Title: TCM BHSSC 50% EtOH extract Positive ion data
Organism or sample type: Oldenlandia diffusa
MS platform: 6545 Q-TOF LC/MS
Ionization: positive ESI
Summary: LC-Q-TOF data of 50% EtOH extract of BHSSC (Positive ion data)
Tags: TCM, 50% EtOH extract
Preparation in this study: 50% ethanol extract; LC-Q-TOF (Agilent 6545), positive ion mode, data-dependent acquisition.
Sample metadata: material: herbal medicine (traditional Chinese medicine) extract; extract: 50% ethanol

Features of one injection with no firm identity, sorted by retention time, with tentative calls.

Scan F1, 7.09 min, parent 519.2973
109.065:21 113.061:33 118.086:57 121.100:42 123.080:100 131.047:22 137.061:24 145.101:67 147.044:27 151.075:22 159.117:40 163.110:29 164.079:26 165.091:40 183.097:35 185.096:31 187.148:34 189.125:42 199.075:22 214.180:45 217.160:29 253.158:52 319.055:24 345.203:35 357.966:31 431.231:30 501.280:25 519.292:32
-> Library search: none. No confident formula. Low-mass fragments fit 159.117 C12H15+, 145.101 C11H13+, 118.086 C5H12NO2+.

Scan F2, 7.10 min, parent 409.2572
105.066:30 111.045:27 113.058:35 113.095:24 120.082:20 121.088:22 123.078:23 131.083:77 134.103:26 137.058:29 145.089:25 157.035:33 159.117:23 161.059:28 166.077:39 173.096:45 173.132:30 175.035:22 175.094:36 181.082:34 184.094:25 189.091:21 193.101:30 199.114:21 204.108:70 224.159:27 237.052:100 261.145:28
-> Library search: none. No confident formula. Low-mass fragments fit 173.132 C13H17+, 159.117 C12H15+, 111.045 C6H7O2+.

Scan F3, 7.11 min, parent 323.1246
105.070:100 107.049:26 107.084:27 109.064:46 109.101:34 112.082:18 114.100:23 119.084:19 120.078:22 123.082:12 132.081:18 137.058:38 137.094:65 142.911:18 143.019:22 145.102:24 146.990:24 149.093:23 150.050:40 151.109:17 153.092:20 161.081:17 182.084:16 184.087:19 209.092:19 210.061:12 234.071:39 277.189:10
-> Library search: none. No confident formula. Low-mass fragments fit 145.102 C11H13+, 132.081 C9H10N+, 109.101 C8H13+, 105.070 C8H9+.
